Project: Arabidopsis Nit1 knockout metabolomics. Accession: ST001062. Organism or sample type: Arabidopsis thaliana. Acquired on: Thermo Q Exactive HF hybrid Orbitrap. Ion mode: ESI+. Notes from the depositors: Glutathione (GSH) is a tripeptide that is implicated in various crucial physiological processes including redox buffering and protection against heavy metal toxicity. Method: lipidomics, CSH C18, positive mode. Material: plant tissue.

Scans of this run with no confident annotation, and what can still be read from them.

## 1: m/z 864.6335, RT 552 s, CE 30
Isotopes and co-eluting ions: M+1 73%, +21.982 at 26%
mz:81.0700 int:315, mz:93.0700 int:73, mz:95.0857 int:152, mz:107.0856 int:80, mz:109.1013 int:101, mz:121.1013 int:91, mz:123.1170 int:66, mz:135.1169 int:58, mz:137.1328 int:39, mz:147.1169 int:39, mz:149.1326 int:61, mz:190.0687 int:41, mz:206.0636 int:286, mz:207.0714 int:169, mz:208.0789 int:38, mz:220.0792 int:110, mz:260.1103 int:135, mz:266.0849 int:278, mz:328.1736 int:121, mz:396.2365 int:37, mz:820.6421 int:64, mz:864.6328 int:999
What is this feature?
Losses from the precursor: CO2 to 820.6421. By mass alone: 149.1326 C11H17+, 147.1169 C11H15+, 137.1328 C10H17+, 135.1169 C10H15+, 123.1170 C9H15+, 109.1013 C8H13+, 107.0856 C8H11+, 95.0857 C7H11+, 93.0700 C7H9+, 81.0700 C6H9+.

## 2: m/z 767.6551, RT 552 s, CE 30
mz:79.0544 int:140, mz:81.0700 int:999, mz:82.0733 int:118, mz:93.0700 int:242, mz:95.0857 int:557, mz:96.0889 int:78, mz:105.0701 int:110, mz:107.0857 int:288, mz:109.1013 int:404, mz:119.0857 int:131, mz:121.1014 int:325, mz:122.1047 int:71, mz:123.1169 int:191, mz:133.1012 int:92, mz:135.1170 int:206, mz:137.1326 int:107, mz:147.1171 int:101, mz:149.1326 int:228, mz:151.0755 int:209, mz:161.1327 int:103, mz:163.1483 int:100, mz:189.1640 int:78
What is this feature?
[M+NH4]+ of C53H80O2; best candidate, uncertain: Plastoquinone, CC(C)=CCCC(C)=CCCC(C)=CCCC(C)=CCCC(C)=CCCC(C)=CCCC(C)=CCCC(C)=CCCC(C)=CCC1=CC(=O)C(C)=C(C)C1=O. Class: Prenol lipids. What was isolated is the M+1 isotope of that ion. The spectrum may be mixed.

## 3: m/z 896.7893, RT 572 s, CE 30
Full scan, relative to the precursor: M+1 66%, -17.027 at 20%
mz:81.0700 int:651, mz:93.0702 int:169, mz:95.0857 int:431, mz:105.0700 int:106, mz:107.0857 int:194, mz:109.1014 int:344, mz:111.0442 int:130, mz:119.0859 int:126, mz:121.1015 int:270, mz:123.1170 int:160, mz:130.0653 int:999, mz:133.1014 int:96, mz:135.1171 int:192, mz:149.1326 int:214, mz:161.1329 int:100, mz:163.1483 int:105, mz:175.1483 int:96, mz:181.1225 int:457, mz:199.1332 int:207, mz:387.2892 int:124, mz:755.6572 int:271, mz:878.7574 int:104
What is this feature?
By mass alone: 163.1483 C12H19+, 161.1329 C12H17+, 149.1326 C11H17+, 135.1171 C10H15+, 133.1014 C10H13+, 130.0653 C9H8N+, 123.1170 C9H15+, 119.0859 C9H11+, 111.0442 C6H7O2+, 109.1014 C8H13+, 107.0857 C8H11+, 105.0700 C8H9+, 95.0857 C7H11+, 93.0702 C7H9+, 81.0700 C6H9+. Possible markers: 130.0653 (indole methylene).

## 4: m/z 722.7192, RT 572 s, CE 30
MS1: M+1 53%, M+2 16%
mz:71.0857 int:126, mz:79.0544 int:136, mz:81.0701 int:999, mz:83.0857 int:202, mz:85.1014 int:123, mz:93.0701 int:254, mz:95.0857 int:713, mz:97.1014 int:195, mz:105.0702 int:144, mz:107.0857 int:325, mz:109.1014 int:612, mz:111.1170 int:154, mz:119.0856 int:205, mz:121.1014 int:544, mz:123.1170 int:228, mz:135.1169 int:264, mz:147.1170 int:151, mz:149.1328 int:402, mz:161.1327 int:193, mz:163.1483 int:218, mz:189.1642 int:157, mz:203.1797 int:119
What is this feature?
Candidate ion formulas, none certain: C50H92NO+ (score 0.88, explains 100%). The first would be C50H88O as [M+NH4]+. If C50H92NO+: main product ions: 203.1797 C15H23+, 189.1642 C14H21+, 163.1483 C12H19+, 161.1327 C12H17+, 149.1328 C11H17+, 147.1170 C11H15+, 135.1169 C10H15+, 123.1170 C9H15+, 119.0856 C9H11+, 111.1170 C8H15+, 109.1014 C8H13+, 107.0857 C8H11+, 105.0702 C8H9+, 97.1014 C7H13+, 95.0857 C7H11+, 93.0701 C7H9+, 85.1014 C6H13+, 83.0857 C6H11+, 81.0701 C6H9+, 79.0544 C6H7+, 71.0857 C5H11+.

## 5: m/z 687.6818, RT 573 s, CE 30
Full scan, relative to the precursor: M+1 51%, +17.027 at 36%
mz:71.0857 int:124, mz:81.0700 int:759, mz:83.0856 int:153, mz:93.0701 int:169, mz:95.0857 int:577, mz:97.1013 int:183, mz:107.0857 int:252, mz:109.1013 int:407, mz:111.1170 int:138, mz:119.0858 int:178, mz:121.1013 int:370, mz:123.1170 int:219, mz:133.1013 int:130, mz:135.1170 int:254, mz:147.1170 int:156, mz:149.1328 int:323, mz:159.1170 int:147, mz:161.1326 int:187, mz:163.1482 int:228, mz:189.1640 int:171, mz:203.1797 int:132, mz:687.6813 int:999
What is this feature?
Candidate ion formulas, none certain: C50H87+ (score 0.88, explains 100%). The first would be C50H86 as [M+H]+. If C50H87+: assigned ions: 203.1797 C15H23+, 189.1640 C14H21+, 163.1482 C12H19+, 161.1326 C12H17+, 159.1170 C12H15+, 149.1328 C11H17+, 147.1170 C11H15+, 135.1170 C10H15+, 133.1013 C10H13+, 123.1170 C9H15+, 119.0858 C9H11+, 111.1170 C8H15+, 109.1013 C8H13+, 107.0857 C8H11+, 97.1013 C7H13+, 95.0857 C7H11+, 93.0701 C7H9+, 83.0856 C6H11+, 81.0700 C6H9+, 71.0857 C5H11+.

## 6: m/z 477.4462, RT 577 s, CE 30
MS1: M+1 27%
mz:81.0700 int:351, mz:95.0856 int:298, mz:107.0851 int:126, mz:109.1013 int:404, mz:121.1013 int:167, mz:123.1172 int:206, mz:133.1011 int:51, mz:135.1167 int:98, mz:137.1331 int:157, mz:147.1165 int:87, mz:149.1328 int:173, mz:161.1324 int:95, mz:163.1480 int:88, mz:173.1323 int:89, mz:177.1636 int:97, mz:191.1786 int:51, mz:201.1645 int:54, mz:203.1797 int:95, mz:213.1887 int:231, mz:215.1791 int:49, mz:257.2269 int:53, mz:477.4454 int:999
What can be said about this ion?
Candidate ion formulas, none certain: C35H57+ (score 0.80, explains 81%). If C35H57+: main product ions: 257.2269 C19H29+, 215.1791 C16H23+, 203.1797 C15H23+, 201.1645 C15H21+, 177.1636 C13H21+, 173.1323 C13H17+, 163.1480 C12H19+, 161.1324 C12H17+, 149.1328 C11H17+, 147.1165 C11H15+, 137.1331 C10H17+, 135.1167 C10H15+, 133.1011 C10H13+, 123.1172 C9H15+, 109.1013 C8H13+, 107.0851 C8H11+, 95.0856 C7H11+, 81.0700 C6H9+.

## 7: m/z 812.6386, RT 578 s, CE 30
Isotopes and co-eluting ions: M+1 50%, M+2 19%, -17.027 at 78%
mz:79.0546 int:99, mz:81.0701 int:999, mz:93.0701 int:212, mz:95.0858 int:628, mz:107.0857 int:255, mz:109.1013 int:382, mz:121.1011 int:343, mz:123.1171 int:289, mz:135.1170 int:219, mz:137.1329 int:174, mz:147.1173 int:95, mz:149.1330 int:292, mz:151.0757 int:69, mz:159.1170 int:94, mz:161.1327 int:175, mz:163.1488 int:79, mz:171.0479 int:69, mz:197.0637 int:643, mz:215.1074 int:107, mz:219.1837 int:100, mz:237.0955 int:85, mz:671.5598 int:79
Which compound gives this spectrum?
By mass alone: 163.1488 C12H19+, 161.1327 C12H17+, 159.1170 C12H15+, 151.0757 C9H11O2+, 149.1330 C11H17+, 147.1173 C11H15+, 137.1329 C10H17+, 135.1170 C10H15+, 123.1171 C9H15+, 109.1013 C8H13+, 107.0857 C8H11+, 95.0858 C7H11+, 93.0701 C7H9+, 81.0701 C6H9+, 79.0546 C6H7+.

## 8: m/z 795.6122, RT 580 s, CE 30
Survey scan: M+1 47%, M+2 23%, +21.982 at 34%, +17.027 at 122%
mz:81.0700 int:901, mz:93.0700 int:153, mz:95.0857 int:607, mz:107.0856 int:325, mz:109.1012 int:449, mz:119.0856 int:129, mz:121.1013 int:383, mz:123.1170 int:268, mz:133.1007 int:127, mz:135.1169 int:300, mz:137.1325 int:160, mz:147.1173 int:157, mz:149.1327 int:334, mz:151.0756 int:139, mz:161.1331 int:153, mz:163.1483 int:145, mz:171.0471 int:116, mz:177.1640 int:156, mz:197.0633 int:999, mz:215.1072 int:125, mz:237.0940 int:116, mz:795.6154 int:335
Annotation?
By mass alone: 163.1483 C12H19+, 161.1331 C12H17+, 151.0756 C9H11O2+, 149.1327 C11H17+, 147.1173 C11H15+, 137.1325 C10H17+, 135.1169 C10H15+, 123.1170 C9H15+, 119.0856 C9H11+, 109.1012 C8H13+, 107.0856 C8H11+, 95.0857 C7H11+, 93.0700 C7H9+, 81.0700 C6H9+.

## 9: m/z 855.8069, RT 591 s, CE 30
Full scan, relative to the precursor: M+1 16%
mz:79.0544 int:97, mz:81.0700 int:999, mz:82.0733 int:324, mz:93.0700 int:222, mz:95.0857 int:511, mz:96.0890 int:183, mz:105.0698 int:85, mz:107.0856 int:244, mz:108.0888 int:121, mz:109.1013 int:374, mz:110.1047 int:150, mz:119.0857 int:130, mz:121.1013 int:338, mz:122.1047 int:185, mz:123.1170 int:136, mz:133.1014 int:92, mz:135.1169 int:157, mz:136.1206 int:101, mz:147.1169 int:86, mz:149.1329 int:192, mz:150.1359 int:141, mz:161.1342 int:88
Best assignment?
By mass alone: 149.1329 C11H17+, 147.1169 C11H15+, 135.1169 C10H15+, 133.1014 C10H13+, 123.1170 C9H15+, 119.0857 C9H11+, 109.1013 C8H13+, 107.0856 C8H11+, 105.0698 C8H9+, 95.0857 C7H11+, 93.0700 C7H9+, 81.0700 C6H9+, 79.0544 C6H7+.

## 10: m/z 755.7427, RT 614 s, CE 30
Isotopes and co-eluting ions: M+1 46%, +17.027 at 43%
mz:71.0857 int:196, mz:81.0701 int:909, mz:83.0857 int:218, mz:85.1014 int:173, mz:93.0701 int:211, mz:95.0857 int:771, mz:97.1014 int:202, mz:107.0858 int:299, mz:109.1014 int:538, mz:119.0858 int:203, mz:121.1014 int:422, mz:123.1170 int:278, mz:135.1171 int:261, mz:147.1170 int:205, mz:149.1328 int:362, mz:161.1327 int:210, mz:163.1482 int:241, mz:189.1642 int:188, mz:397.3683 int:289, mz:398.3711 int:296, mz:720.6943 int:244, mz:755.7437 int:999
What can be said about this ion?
By mass alone: 163.1482 C12H19+, 161.1327 C12H17+, 149.1328 C11H17+, 147.1170 C11H15+, 135.1171 C10H15+, 123.1170 C9H15+, 119.0858 C9H11+, 109.1014 C8H13+, 107.0858 C8H11+, 97.1014 C7H13+, 95.0857 C7H11+, 93.0701 C7H9+, 85.1014 C6H13+, 83.0857 C6H11+, 81.0701 C6H9+, 71.0857 C5H11+. Candidate ion formulas, none certain: C55H95+ (score 0.13, explains 86%).

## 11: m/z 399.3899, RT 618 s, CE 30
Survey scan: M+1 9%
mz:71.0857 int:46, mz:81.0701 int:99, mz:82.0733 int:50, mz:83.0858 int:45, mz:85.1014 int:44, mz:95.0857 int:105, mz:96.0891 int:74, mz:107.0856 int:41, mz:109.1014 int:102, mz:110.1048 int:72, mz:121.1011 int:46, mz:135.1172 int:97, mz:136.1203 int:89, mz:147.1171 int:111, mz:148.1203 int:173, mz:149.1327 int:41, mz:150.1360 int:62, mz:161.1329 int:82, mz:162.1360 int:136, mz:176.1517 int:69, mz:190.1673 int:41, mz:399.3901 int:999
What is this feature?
By mass alone: 161.1329 C12H17+, 149.1327 C11H17+, 147.1171 C11H15+, 135.1172 C10H15+, 109.1014 C8H13+, 107.0856 C8H11+, 95.0857 C7H11+, 85.1014 C6H13+, 83.0858 C6H11+, 81.0701 C6H9+, 71.0857 C5H11+.

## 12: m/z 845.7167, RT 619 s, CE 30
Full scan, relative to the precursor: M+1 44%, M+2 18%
mz:79.0543 int:25, mz:81.0700 int:243 "C6H9+", mz:93.0700 int:21, mz:95.0858 int:108 "C7H11+", mz:107.0855 int:49 "C8H11+", mz:109.1011 int:51 "C8H13+", mz:121.1014 int:50, mz:123.1168 int:27, mz:133.1010 int:27, mz:137.1320 int:42 "C10H17+", mz:147.1165 int:25, mz:301.2141 int:999 "C18H30NaO2+", mz:567.4907 int:527, mz:845.7132 int:130 "precursor"
Identity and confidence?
Tentative composition C58H94NaO2+. This ion alone may not settle the call.

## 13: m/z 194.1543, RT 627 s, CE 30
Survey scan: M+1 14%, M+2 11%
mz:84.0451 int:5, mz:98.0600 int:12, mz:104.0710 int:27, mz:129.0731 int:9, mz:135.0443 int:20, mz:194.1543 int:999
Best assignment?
Tentative composition C12H20NO+. This spectrum alone may not be enough to confirm it.

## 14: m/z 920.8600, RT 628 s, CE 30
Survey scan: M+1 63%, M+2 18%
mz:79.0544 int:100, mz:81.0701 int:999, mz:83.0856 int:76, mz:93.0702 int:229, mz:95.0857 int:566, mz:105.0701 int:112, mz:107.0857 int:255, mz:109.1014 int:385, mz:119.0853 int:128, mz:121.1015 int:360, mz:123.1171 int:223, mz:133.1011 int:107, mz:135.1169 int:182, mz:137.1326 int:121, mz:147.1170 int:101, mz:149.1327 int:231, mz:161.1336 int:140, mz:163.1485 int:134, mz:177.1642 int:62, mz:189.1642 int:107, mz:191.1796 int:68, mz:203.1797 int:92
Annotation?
By mass alone: 163.1485 C12H19+, 149.1327 C11H17+, 147.1170 C11H15+, 137.1326 C10H17+, 135.1169 C10H15+, 133.1011 C10H13+, 123.1171 C9H15+, 119.0853 C9H11+, 109.1014 C8H13+, 107.0857 C8H11+, 105.0701 C8H9+, 95.0857 C7H11+, 93.0702 C7H9+, 83.0856 C6H11+, 81.0701 C6H9+, 79.0544 C6H7+.

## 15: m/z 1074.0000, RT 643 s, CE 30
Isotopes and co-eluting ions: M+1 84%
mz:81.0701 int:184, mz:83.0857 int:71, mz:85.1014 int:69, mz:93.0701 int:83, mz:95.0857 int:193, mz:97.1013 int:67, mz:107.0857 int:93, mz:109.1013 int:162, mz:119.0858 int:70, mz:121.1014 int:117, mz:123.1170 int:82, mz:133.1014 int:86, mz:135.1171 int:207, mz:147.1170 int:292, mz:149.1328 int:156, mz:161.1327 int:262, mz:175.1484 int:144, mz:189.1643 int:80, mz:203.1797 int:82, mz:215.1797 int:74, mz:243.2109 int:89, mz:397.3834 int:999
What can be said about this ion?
By mass alone: 161.1327 C12H17+, 149.1328 C11H17+, 147.1170 C11H15+, 135.1171 C10H15+, 133.1014 C10H13+, 123.1170 C9H15+, 119.0858 C9H11+, 109.1013 C8H13+, 107.0857 C8H11+, 97.1013 C7H13+, 95.0857 C7H11+, 93.0701 C7H9+, 85.1014 C6H13+, 83.0857 C6H11+, 81.0701 C6H9+.

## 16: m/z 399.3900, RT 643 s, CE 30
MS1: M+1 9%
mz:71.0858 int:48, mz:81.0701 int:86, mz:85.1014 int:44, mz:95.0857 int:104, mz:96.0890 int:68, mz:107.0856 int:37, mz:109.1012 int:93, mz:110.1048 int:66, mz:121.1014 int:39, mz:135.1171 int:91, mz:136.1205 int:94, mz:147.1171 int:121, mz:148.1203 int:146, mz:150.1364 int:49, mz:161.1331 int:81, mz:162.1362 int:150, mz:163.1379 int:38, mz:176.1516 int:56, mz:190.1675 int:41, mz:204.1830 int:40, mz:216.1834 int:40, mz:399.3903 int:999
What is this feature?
By mass alone: 161.1331 C12H17+, 147.1171 C11H15+, 135.1171 C10H15+, 109.1012 C8H13+, 107.0856 C8H11+, 95.0857 C7H11+, 85.1014 C6H13+, 81.0701 C6H9+, 71.0858 C5H11+.

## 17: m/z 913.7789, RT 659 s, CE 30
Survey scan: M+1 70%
mz:81.0702 int:73 "C6H9+", mz:95.0855 int:22, mz:218.0784 int:20, mz:301.2144 int:776 "C18H30NaO2+", mz:635.5550 int:221, mz:913.7791 int:999 "precursor"
Best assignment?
Tentative composition C63H102NaO2+. This ion alone may not settle the call.

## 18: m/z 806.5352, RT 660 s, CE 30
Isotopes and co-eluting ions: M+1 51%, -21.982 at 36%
mz:79.0542 int:52 "C6H7+", mz:81.0699 int:68 "C6H9+", mz:93.0700 int:77 "C7H9+", mz:95.0858 int:71 "C7H11+", mz:105.0701 int:40, mz:107.0859 int:56 "C8H11+", mz:119.0856 int:68 "C9H11+", mz:121.1011 int:58, mz:133.1014 int:64 "C10H13+", mz:147.1175 int:44 "C11H15+", mz:159.1165 int:42 "C12H15+", mz:175.1485 int:131 "C13H19+", mz:179.1434 int:49 "C12H19O+", mz:205.1593 int:38, mz:213.8229 int:45, mz:289.2166 int:67 "C19H29O2+", mz:331.2634 int:379 "C22H35O2+", mz:369.2783 int:51 "C25H37O2+", mz:387.2897 int:526 "C25H39O3+", mz:405.3029 int:40, mz:665.5148 int:999 "C43H69O5+", mz:763.4930 int:56 "C43H72O9P+"
What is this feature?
Tentative composition C45H77NO9P+.

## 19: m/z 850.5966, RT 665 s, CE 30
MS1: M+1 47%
mz:86.0965 int:100 "C5H12N+", mz:125.0001 int:56 "C2H6O4P+", mz:184.0736 int:999 "C5H15NO4P+", mz:850.5978 int:83 "precursor"
Best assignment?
C48H85NO9P+; most likely C48H84NO9P as [M+H]+. No structure assigned. Class: Glycerophospholipids.

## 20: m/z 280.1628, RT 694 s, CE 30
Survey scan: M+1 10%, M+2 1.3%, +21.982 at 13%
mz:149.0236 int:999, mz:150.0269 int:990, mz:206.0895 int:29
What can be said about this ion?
Tentatively Dibutyl phthalate, CCCCOC(=O)c1ccccc1C(=O)OCCCC or a related isomer (C16H22O4, [M+H]+). Class: Benzene and substituted derivatives. What was isolated is the M+1 isotope of that ion.

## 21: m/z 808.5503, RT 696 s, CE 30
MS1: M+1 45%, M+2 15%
mz:81.0700 int:101 "C6H9+", mz:93.0703 int:34, mz:95.0857 int:78 "C7H11+", mz:107.0854 int:50 "C8H11+", mz:109.1014 int:48 "C8H13+", mz:119.0856 int:44 "C9H11+", mz:133.1015 int:57 "C10H13+", mz:147.1177 int:46 "C11H15+", mz:149.1329 int:34, mz:175.1485 int:143 "C13H19+", mz:177.1277 int:34, mz:179.1427 int:53 "C12H19O+", mz:289.2159 int:74 "C19H29O2+", mz:303.2690 int:48 "C21H35O+", mz:331.2635 int:393 "C22H35O2+", mz:337.2754 int:35, mz:369.2784 int:67 "C25H37O2+", mz:387.2898 int:558 "C25H39O3+", mz:405.3002 int:39, mz:667.5304 int:999 "C43H71O5+", mz:765.5092 int:49 "C43H74O9P+", mz:808.5494 int:47 "precursor"
What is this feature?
Tentative composition C45H79NO9P+.

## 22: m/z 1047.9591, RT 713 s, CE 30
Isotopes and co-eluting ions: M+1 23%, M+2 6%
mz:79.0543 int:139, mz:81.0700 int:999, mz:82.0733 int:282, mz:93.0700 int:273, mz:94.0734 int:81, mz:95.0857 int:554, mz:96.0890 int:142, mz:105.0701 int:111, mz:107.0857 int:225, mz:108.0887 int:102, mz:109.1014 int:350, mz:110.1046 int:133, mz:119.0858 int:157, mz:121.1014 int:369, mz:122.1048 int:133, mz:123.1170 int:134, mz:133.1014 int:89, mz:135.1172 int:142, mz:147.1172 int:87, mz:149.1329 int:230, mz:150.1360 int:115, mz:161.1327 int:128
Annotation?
By mass alone: 161.1327 C12H17+, 149.1329 C11H17+, 147.1172 C11H15+, 135.1172 C10H15+, 133.1014 C10H13+, 123.1170 C9H15+, 119.0858 C9H11+, 109.1014 C8H13+, 107.0857 C8H11+, 105.0701 C8H9+, 95.0857 C7H11+, 93.0700 C7H9+, 81.0700 C6H9+, 79.0543 C6H7+.
